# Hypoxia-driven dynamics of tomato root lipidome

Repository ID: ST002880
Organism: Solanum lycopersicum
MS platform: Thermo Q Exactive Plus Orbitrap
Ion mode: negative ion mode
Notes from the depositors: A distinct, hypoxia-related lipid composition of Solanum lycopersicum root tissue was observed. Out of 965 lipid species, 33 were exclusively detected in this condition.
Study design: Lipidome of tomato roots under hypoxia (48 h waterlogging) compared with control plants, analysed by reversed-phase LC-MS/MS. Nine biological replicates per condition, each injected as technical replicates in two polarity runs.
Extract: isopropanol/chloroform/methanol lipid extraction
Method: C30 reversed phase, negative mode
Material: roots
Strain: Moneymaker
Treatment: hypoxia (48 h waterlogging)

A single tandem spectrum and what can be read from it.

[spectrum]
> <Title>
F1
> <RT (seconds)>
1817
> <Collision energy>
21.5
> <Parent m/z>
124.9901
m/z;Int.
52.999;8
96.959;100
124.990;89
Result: Reads as inorganic or metal-containing ion. A better scan would help confirm this. (p = 0.78)
